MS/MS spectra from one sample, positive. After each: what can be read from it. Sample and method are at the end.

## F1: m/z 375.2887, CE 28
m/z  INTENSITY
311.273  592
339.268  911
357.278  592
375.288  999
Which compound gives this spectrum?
Precursor loses H2O to 357.278, 2 H2O to 339.268, CH2O2 + H2O to 311.273. C24H39O3+; most likely C24H38O3 as [M+H]+. No structure assigned. Class: Steroids and steroid derivatives.
Chance of each structure for C24H38O3 [M+H]+: CC1CCC(=O)OC2CC3C(CCC4CC(O)CCC43C)C3CCC1C23C (0.06); CC(CCC=O)C1CCC2C3CCC4CC(O)CCC4(C)C3CC(=O)C12C (0.05); CC(CCC(=O)O)C1CCC2C3CCC4CCCCC4(C)C3CC(=O)C12C (0.05); something else (0.84)

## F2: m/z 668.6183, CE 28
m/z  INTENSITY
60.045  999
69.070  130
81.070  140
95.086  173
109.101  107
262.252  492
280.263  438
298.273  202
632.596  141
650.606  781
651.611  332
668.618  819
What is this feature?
C41H82NO5+; most likely C41H81NO5 as [M+H]+. No structure assigned. Class: Sphingolipids.

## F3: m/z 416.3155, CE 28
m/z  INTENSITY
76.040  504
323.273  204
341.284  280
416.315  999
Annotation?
Precursor loses C2H5NO2 to 341.284. [M+H-H2O]+ of C26H43NO4; probably Glycolithocholic acid, CC(CCC(=O)NCC(=O)O)C1CCC2C3CCC4CC(O)CCC4(C)C3CCC12C or a near isomer. Class: Steroids and steroid derivatives.
Chance of each structure for C26H43NO4 [M+H-H2O]+: Glycolithocholic acid, CC(CCC(=O)NCC(=O)O)C1CCC2C3CCC4CC(O)CCC4(C)C3CCC12C (0.48); something else (0.52)

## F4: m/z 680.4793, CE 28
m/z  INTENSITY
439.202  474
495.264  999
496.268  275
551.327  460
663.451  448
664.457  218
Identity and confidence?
Likely Tris(2,4-di-tert-butylphenyl)phosphate, CC(C)(C)c1ccc(OP(=O)(Oc2ccc(C(C)(C)C)cc2C(C)(C)C)Oc2ccc(C(C)(C)C)cc2C(C)(C)C)c(C(C)(C)C)c1 (C42H63O4P, [M+NH4]+). Class: Organic phosphoric acids and derivatives.
Chance of each structure for C42H63O4P [M+NH4]+: Tris(2,4-di-tert-butylphenyl)phosphate, CC(C)(C)c1ccc(OP(=O)(Oc2ccc(C(C)(C)C)cc2C(C)(C)C)Oc2ccc(C(C)(C)C)cc2C(C)(C)C)c(C(C)(C)C)c1 (0.83); something else (0.17)

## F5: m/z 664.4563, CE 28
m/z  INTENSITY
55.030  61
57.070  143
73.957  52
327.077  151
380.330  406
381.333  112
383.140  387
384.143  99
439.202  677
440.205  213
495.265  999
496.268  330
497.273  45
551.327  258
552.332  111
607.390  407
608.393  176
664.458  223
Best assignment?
Likely Tris(2,4-di-tert-butylphenyl)phosphate, CC(C)(C)c1ccc(OP(=O)(Oc2ccc(C(C)(C)C)cc2C(C)(C)C)Oc2ccc(C(C)(C)C)cc2C(C)(C)C)c(C(C)(C)C)c1 (C42H63O4P, [M+H]+). The selected precursor is its M+1 isotope peak.

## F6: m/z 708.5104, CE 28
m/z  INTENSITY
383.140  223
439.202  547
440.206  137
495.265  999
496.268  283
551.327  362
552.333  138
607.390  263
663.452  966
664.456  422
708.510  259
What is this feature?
Precursor loses C2H7N to 663.452. Formula candidates: C44H71NO4P+ (score 0.23, explains 69%).

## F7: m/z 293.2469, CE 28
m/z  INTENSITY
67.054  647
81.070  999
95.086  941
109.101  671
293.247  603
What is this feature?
Tentatively the lipid FA 18:3 methyl ester (C19H32O2, [M+H]+).

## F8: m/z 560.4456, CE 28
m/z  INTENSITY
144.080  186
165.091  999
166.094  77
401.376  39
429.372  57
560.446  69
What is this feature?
Formula candidates: C38H58NO2+ (score 0.88, explains 87%). If C38H58NO2+: fragments: 165.091 C10H13O2+, 144.080 C10H10N+.

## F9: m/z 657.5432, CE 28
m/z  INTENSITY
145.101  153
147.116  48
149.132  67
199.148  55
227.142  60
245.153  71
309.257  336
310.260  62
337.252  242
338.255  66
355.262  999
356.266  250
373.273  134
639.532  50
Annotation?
Peaks explained: 355.262 C24H35O2+, 337.252 C24H33O+, 309.257 C23H33+. C42H73O5+; most likely C42H72O5 as [M+H]+. No structure assigned.
Chance of each structure for C42H72O5 [M+H]+: CCCCCCCCCCCCCCCCCC(=O)OC1CCC2(C)C(CCC3C2CC(=O)C2(C)C(C(C)CCC(=O)O)CCC32)C1 (in silico) (0.15); CCCCCCC(O)CC=CCCCCCCCCOC(=O)CCC(C)C1CCC2C3CCC4CC(O)CCC4(C)C3CC(=O)C12C (in silico) (0.03); something else (0.82)

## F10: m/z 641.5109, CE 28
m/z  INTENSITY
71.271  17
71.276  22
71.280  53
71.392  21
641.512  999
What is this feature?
The ion is C39H70NaO5+. Another ion of the same compound would help confirm this.

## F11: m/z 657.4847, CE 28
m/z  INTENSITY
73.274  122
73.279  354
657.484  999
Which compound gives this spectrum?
The ion is C39H70KO5+. Another ion of the same compound would help confirm this.

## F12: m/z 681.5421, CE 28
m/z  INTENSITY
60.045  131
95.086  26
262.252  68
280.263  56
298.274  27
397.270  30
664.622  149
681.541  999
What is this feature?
The ion is C42H74NaO5+. Another ion of the same compound would help confirm this.

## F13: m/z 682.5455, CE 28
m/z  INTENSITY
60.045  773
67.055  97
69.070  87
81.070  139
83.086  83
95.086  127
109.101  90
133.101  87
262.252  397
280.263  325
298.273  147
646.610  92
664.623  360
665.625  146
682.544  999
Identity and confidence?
Low-mass fragments fit 95.086 C7H11+, 81.070 C6H9+, 60.045 C2H6NO+.

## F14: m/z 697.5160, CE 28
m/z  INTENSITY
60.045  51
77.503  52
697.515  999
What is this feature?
The ion is C42H74KO5+. Another ion of the same compound would help confirm this.

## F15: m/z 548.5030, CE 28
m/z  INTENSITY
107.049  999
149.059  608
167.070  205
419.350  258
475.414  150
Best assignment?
[M+NH4]+ of C35H62O3; probably Irganox 1076, CCCCCCCCCCCCCCCCCCOC(=O)CCc1cc(C(C)(C)C)c(O)c(C(C)(C)C)c1 or a near isomer. Class: Fatty Acyls.
Chance of each structure for C35H62O3 [M+NH4]+: Irganox 1076, CCCCCCCCCCCCCCCCCCOC(=O)CCc1cc(C(C)(C)C)c(O)c(C(C)(C)C)c1 (0.73); octadecyl 3-(2,3-ditert-butyl-4-hydroxyphenyl)propanoate, CCCCCCCCCCCCCCCCCCOC(=O)CCc1ccc(O)c(C(C)(C)C)c1C(C)(C)C (0.05); something else (0.22)

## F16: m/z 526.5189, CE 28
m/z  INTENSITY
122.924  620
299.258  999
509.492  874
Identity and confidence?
Peaks explained: 509.492 C33H65O3+, 299.258 C18H35O3+. Ion formula probably C33H68NO3+.

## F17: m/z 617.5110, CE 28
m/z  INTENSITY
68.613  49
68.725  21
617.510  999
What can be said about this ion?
The ion is C37H70NaO5+. Another ion of the same compound would help confirm this.

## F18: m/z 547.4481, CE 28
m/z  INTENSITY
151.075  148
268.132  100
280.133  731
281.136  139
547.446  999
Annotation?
Ion formula probably C33H64KO3+. Another ion of the same compound would help confirm this.

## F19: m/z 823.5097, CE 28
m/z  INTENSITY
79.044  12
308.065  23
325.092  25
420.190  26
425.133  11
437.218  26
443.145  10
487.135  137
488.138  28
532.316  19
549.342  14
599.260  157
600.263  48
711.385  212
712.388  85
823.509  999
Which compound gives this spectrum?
[M+H]+ of C48H66N6O6; best candidate, uncertain: Ethylhexyl triazone, CCCCC(CC)COC(=O)c1ccc(Nc2nc(Nc3ccc(C(=O)OCC(CC)CCCC)cc3)nc(Nc3ccc(C(=O)OCC(CC)CCCC)cc3)n2)cc1.
Chance of each structure for C48H66N6O6 [M+H]+: Ethylhexyl triazone, CCCCC(CC)COC(=O)c1ccc(Nc2nc(Nc3ccc(C(=O)OCC(CC)CCCC)cc3)nc(Nc3ccc(C(=O)OCC(CC)CCCC)cc3)n2)cc1 (0.61); something else (0.39)

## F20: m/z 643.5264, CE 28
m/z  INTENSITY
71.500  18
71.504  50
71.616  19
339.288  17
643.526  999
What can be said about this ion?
The ion is C39H72NaO5+. Another ion of the same compound would help confirm this.

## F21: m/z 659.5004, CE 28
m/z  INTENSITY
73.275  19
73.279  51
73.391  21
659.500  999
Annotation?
The ion is C39H72KO5+. Another ion of the same compound would help confirm this.

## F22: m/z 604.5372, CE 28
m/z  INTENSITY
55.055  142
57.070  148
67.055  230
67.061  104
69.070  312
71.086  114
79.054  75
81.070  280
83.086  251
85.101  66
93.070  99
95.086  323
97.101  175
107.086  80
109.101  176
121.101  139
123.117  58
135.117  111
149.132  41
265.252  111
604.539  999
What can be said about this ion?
Ion formula probably C39H71O4+.
